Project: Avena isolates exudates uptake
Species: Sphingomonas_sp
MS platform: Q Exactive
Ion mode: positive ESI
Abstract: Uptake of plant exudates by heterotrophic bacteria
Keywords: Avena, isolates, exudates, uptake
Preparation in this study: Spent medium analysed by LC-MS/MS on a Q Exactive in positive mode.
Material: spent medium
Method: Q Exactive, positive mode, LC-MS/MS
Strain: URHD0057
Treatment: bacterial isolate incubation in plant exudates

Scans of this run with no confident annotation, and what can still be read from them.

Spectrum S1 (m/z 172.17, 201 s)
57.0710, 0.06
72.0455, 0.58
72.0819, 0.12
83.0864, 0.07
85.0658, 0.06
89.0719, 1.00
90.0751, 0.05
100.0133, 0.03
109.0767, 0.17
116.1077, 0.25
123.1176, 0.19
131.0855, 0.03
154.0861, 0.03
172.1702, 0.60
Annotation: Fragments with one fitting formula: 116.1077 C6H14NO+, 85.0658 C5H9O+, 83.0864 C6H11+.

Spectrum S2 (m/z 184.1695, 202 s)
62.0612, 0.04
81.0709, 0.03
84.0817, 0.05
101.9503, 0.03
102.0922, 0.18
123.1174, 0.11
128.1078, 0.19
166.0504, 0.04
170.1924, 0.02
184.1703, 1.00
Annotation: Fragments with one fitting formula: 128.1078 C7H14NO+, 123.1174 C9H15+, 102.0922 C5H12NO+, 84.0817 C5H10N+, 81.0709 C6H9+. Possible markers: 84.0817 (lysine or pipecolate immonium).

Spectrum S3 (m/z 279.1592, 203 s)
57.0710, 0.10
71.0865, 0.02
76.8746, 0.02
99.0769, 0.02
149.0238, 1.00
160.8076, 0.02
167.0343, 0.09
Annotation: Unknown.

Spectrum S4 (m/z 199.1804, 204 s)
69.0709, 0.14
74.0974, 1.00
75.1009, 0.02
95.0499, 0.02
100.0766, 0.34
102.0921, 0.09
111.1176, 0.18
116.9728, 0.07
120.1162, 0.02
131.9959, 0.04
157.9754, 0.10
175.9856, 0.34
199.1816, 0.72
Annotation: Fragments with one fitting formula: 111.1176 C8H15+, 102.0921 C5H12NO+, 100.0766 C5H10NO+, 74.0974 C4H12N+.

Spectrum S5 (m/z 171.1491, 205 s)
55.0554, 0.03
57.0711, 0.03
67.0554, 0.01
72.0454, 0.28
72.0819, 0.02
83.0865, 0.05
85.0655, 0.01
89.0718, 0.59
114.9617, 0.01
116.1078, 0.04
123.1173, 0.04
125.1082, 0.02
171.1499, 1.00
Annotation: Fragments with one fitting formula: 123.1173 C9H15+, 116.1078 C6H14NO+, 89.0718 C3H9N2O+, 83.0865 C6H11+.

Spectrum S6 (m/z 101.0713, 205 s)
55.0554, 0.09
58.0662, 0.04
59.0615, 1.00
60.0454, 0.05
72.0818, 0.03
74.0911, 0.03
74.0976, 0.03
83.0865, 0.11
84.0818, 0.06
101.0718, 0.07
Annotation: No confident match or formula.

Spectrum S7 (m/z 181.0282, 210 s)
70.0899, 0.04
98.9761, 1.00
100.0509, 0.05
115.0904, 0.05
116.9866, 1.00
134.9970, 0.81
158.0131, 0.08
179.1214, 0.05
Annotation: Likely inorganic or metal-containing ion.

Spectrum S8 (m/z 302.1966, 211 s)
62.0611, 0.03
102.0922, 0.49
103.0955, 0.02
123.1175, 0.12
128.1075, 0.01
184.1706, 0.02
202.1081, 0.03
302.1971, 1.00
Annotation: Fragments with one fitting formula: 123.1175 C9H15+, 102.0922 C5H12NO+.

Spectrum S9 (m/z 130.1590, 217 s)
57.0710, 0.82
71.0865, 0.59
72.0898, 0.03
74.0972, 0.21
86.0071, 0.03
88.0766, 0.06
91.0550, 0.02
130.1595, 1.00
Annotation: Fragments with one fitting formula: 74.0972 C4H12N+, 71.0865 C5H11+.

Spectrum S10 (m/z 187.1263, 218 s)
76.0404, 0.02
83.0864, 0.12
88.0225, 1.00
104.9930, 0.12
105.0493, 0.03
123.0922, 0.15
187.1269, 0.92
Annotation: Fragments with one fitting formula: 83.0864 C6H11+.

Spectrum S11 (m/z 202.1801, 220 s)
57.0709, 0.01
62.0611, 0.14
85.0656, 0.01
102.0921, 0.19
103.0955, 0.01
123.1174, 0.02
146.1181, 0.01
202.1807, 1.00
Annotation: Fragments with one fitting formula: 146.1181 C7H16NO2+, 102.0921 C5H12NO+, 85.0656 C5H9O+.

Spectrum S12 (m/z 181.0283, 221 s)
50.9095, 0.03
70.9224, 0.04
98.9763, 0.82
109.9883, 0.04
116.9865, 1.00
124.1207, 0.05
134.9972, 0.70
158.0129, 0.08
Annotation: Reads as calcium adduct ion (CaC6H9N2O2+).

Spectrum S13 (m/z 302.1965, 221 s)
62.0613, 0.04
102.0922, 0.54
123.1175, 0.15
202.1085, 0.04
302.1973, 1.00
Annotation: Fragments with one fitting formula: 123.1175 C9H15+, 102.0922 C5H12NO+.

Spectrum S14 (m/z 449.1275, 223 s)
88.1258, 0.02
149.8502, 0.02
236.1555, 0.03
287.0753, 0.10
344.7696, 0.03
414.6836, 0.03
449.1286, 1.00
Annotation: Unknown.

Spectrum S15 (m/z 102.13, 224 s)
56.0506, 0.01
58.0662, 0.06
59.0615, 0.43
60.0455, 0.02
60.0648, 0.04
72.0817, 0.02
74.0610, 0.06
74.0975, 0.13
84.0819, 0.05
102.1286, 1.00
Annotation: Fragments with one fitting formula: 74.0975 C4H12N+.

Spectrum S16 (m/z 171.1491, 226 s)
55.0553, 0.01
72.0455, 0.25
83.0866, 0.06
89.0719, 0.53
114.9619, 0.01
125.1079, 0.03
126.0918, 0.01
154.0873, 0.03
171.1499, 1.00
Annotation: Fragments with one fitting formula: 125.1079 C7H13N2+, 89.0719 C3H9N2O+, 83.0866 C6H11+.

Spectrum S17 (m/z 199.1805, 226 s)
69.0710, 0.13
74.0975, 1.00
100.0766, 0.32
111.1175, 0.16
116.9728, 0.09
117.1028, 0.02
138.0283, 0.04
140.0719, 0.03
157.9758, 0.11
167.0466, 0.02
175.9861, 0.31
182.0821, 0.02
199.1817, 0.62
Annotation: Fragments with one fitting formula: 111.1175 C8H15+, 100.0766 C5H10NO+, 74.0975 C4H12N+.

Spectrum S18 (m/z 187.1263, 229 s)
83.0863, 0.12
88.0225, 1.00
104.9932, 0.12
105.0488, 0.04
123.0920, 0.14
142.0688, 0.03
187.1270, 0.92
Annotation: Fragments with one fitting formula: 83.0863 C6H11+.

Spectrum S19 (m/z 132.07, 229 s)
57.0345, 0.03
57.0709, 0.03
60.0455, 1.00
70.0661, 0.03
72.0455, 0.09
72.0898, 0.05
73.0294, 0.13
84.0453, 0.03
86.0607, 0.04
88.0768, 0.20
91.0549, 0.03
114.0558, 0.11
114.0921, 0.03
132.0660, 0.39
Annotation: No confident match or formula.

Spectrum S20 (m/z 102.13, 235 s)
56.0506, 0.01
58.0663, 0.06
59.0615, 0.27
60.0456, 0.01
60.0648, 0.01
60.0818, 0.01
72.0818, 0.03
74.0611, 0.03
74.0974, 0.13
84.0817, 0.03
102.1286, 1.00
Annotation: Fragments with one fitting formula: 74.0974 C4H12N+.

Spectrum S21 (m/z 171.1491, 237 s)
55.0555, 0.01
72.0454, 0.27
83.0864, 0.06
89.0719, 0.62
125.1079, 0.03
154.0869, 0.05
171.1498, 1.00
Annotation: Fragments with one fitting formula: 125.1079 C7H13N2+, 89.0719 C3H9N2O+, 83.0864 C6H11+, 72.0454 C3H6NO+.

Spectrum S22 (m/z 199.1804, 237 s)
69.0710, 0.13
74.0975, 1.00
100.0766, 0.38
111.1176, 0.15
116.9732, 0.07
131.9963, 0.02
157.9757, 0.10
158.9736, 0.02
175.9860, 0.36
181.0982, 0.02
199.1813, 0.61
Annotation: Fragments with one fitting formula: 111.1176 C8H15+, 100.0766 C5H10NO+.

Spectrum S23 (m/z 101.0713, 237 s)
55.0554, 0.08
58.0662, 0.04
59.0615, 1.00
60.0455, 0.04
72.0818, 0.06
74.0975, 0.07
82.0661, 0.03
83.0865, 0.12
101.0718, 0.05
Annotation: Unassigned.

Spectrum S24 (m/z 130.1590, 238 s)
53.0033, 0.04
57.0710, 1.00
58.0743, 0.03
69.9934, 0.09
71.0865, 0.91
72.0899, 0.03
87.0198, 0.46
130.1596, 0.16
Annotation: Fragments with one fitting formula: 71.0865 C5H11+.

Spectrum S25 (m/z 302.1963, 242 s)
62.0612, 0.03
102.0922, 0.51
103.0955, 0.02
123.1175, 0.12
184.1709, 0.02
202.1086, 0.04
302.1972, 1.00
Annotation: Fragments with one fitting formula: 123.1175 C9H15+, 102.0922 C5H12NO+.

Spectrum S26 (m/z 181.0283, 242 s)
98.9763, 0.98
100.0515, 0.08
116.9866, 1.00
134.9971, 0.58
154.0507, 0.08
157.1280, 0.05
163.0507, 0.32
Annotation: Likely inorganic or metal-containing ion.

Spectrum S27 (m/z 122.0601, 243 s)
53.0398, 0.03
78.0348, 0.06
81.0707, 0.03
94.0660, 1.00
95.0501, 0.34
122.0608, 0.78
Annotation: Fragments with one fitting formula: 95.0501 C6H7O+, 94.0660 C6H8N+, 78.0348 C5H4N+.

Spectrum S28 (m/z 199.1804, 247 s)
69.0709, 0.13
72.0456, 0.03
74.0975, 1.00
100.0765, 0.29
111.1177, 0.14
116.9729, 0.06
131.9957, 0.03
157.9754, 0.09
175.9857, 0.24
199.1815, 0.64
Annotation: Fragments with one fitting formula: 111.1177 C8H15+, 100.0765 C5H10NO+.

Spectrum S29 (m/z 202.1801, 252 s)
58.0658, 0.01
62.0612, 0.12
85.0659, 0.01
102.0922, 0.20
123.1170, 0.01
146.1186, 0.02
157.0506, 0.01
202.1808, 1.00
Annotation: Fragments with one fitting formula: 146.1186 C7H16NO2+, 102.0922 C5H12NO+.
